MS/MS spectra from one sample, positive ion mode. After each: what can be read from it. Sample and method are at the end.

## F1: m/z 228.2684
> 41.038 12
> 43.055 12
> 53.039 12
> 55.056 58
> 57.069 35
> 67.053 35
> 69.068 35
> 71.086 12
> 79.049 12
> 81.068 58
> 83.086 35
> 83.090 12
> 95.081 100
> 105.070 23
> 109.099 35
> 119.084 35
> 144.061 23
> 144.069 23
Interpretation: Best ion formula, uncertain: C15H34N+. This spectrum alone may not be enough to confirm it. Some main peaks are unassigned, so the spectrum may be mixed. The spectrum may be mixed. RT = 0.8 min

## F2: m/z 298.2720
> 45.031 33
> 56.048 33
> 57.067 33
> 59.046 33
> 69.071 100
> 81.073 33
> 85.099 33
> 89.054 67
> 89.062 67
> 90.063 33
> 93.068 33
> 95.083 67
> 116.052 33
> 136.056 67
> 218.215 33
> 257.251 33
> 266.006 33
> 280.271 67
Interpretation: Best ion formula, uncertain: C18H36NO2+. This scan alone may not settle the call. Some main peaks are unassigned, so the spectrum may be mixed. RT = 0.8 min

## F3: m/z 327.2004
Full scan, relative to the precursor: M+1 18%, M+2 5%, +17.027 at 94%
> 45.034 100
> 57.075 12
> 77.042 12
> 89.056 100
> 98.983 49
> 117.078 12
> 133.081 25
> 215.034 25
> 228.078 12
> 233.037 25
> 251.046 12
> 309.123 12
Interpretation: Best ion formula, uncertain: C14H31O8+. This scan alone may not settle the call. Some main peaks are unassigned, so the spectrum may be mixed. RT = 0.8 min

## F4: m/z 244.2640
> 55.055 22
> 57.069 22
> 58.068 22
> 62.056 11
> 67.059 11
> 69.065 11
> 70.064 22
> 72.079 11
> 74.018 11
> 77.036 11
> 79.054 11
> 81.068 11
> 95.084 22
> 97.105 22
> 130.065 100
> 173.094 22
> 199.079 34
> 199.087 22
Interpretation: Small ions: 57.069 C4H9+. No confident formula. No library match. RT = 0.8 min

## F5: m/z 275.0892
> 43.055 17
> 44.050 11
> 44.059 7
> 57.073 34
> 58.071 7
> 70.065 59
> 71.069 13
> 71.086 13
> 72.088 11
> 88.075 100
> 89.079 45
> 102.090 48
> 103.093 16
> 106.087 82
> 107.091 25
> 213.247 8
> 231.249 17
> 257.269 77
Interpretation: Small ions: 106.087 C4H12NO2+, 88.075 C4H10NO+, 71.086 C5H11+, 70.065 C4H8N+, 44.050 C2H6N+, 43.055 C3H7+. Possible markers: 70.065 (proline immonium). No confident formula. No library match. RT = 0.8 min

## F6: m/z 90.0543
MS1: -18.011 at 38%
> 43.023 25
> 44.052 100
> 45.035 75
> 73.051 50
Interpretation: Composition C3H8NO2+; not identified further. This scan alone may not settle the call. Some main peaks are unassigned, so the spectrum may be mixed. RT = 0.9 min

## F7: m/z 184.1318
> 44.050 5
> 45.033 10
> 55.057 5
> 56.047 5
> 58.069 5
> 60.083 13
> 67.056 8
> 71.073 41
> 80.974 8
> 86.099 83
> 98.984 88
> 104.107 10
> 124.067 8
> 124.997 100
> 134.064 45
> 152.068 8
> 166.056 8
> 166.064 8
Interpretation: Best ion formula, uncertain: C10H18NO2+. This scan alone may not settle the call. Some main peaks are unassigned, so the spectrum may be mixed. The spectrum may be mixed. RT = 0.9 min

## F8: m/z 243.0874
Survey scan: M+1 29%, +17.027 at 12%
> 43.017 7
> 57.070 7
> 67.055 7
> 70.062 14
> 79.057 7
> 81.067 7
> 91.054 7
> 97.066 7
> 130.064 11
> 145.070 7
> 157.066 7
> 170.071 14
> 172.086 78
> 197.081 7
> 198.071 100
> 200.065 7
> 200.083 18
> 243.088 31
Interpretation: [M+H]+ of C12H10N4O2; best candidate, uncertain: lumichrome, Cc1cc2nc3[nH]c(=O)[nH]c(=O)c3nc2cc1C. RT = 0.9 min

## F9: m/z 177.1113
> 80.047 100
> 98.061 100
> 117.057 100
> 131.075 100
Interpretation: Best ion formula, uncertain: C8H17O4+. May be an in-source fragment. Some main peaks are unassigned, so the spectrum may be mixed. RT = 0.9 min

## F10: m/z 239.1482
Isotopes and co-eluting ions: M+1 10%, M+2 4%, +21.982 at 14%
> 43.055 5 <C3H7+>
> 45.034 100 <C2H5O+>
> 69.073 8
> 71.087 5
> 81.070 5 <C6H9+>
> 89.061 28
> 95.082 8
Interpretation: [M+H]+ of C10H22O6, probably pentaethylene glycol, OCCOCCOCCOCCOCCO. Class: Organooxygen compounds. This scan alone may not settle the call. Confidence 0.76. RT = 0.9 min.
Candidates for C10H22O6 [M+H]+, with the chance of each: 0.76 pentaethylene glycol, OCCOCCOCCOCCOCCO; 0.24 something else

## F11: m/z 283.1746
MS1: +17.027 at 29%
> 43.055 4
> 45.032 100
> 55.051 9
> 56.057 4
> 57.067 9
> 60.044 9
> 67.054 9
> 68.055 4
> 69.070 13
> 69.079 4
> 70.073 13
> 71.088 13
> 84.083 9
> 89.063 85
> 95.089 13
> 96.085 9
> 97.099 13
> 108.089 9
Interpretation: Composition C12H27O7+; not identified further. This scan alone may not settle the call. Some main peaks are unassigned, so the spectrum may be mixed. RT = 0.9 min

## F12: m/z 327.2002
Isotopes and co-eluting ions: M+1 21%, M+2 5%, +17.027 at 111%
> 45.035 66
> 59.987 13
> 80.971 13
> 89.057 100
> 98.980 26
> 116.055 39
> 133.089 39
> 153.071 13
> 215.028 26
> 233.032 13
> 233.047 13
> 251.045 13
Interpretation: Best ion formula, uncertain: C14H31O8+. This scan alone may not settle the call. Some main peaks are unassigned, so the spectrum may be mixed. RT = 0.9 min

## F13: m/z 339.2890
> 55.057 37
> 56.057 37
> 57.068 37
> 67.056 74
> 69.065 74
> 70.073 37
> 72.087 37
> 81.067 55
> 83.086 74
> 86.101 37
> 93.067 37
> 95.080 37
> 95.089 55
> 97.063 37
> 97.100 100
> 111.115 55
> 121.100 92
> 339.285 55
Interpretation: Small ions: 97.100 C7H13+, 83.086 C6H11+. No confident formula. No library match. The spectrum may be mixed. RT = 0.9 min

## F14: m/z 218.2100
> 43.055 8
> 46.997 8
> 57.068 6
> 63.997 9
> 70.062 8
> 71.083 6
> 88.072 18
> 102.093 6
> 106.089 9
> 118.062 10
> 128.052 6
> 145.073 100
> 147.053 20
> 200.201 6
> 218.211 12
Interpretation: Small ions: 43.055 C3H7+. No confident formula. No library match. RT = 0.9 min

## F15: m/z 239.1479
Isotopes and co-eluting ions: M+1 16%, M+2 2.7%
> 45.032 100 <C2H5O+>
> 89.060 28 <C4H9O2+>
Interpretation: [M+H]+ of C10H22O6; best candidate, uncertain: pentaethylene glycol, OCCOCCOCCOCCOCCO. Confidence 0.51. RT = 0.9 min.
Candidates for C10H22O6 [M+H]+, with the chance of each: 0.51 pentaethylene glycol, OCCOCCOCCOCCOCCO; 0.49 something else

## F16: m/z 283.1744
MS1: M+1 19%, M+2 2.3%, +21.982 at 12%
> 45.034 89 <C2H5O+>
> 55.056 5
> 57.070 5 <C4H9+>
> 69.068 7 <C5H9+>
> 70.073 8
> 83.086 11 <C6H11+>
> 84.092 5
> 86.061 5
> 89.060 100 <C4H9O2+>
> 97.098 5
> 133.086 7 <C6H13O3+>
Interpretation: [M+H]+ of C12H26O7; best candidate, uncertain: Hexaethylene glycol, OCCOCCOCCOCCOCCOCCO. Class: Organooxygen compounds. Confidence 0.69. RT = 0.9 min.
Candidates for C12H26O7 [M+H]+, with the chance of each: 0.69 Hexaethylene glycol, OCCOCCOCCOCCOCCOCCO; 0.31 something else

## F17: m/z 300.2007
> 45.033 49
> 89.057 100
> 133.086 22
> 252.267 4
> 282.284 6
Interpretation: Composition C12H30NO7+; not identified further. Some main peaks are unassigned, so the spectrum may be mixed. RT = 0.9 min

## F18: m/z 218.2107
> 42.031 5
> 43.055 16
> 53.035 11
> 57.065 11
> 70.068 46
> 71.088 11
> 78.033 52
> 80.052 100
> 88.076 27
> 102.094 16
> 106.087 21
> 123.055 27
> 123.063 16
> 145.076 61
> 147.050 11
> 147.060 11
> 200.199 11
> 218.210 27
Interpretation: Composition C12H28NO2+; not identified further. This scan alone may not settle the call. Some main peaks are unassigned, so the spectrum may be mixed. RT = 0.9 min

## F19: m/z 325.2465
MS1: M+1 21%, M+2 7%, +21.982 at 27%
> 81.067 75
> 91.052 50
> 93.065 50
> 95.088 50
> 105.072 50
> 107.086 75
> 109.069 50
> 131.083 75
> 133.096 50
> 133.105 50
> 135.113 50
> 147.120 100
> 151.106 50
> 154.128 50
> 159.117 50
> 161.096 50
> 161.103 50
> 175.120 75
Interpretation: Small ions: 133.096 C5H13N2O2+, 107.086 C8H11+. No confident formula. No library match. RT = 0.9 min

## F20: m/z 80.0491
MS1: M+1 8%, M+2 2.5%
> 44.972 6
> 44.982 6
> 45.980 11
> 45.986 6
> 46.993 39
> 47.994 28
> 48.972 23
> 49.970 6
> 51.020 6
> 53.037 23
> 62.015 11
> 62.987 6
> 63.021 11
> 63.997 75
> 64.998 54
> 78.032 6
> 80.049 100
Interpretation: Composition C5H6N+; not identified further. May be an in-source fragment. Some main peaks are unassigned, so the spectrum may be mixed. RT = 0.9 min

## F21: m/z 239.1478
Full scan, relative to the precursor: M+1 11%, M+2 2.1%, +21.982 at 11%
> 45.034 100 <C2H5O+>
> 81.071 6 <C6H9+>
> 89.056 46
Interpretation: [M+H]+ of C10H22O6; best candidate, uncertain: pentaethylene glycol, OCCOCCOCCOCCOCCO. Confidence 0.66. RT = 0.9 min.
Candidates for C10H22O6 [M+H]+, with the chance of each: 0.66 pentaethylene glycol, OCCOCCOCCOCCOCCO; 0.34 something else

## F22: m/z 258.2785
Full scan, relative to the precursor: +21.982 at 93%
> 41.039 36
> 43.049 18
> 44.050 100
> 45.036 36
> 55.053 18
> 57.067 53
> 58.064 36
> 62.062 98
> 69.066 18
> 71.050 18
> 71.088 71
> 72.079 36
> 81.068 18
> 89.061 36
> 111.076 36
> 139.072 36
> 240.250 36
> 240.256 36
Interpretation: Small ions: 58.064 C3H8N+, 55.053 C4H7+, 44.050 C2H6N+, 41.039 C3H5+. No confident formula. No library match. RT = 0.9 min

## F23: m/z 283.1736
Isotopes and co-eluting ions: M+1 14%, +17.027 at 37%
> 45.033 100 <C2H5O+>
> 55.053 5 <C4H7+>
> 69.072 8
> 83.082 6
> 89.057 85
> 133.088 11
Interpretation: [M+H]+ of C12H26O7; best candidate, uncertain: Hexaethylene glycol, OCCOCCOCCOCCOCCOCCO. This scan alone may not settle the call. Confidence 0.68. RT = 0.9 min.
Candidates for C12H26O7 [M+H]+, with the chance of each: 0.68 Hexaethylene glycol, OCCOCCOCCOCCOCCOCCO; 0.32 something else

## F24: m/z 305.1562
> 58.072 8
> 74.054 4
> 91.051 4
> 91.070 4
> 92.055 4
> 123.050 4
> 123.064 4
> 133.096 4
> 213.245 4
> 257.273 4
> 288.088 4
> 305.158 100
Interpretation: Best ion formula, uncertain: C12H26NaO7+. This ion alone may not settle the call. RT = 0.9 min

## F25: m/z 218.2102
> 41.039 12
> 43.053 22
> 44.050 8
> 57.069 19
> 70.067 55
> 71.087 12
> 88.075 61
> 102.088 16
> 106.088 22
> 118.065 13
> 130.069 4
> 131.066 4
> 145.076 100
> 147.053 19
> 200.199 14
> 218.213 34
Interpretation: Ion C12H28NO2+, likely [M+H]+ of C12H27NO2; structure open. Some main peaks are unassigned, so the spectrum may be mixed. RT = 1.0 min

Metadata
Organism: Homo sapiens
MS platform: ABI Sciex 6600 TripleTOF
Material: Cultured cells
Strain: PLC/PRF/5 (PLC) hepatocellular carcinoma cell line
Genotype: wild type
This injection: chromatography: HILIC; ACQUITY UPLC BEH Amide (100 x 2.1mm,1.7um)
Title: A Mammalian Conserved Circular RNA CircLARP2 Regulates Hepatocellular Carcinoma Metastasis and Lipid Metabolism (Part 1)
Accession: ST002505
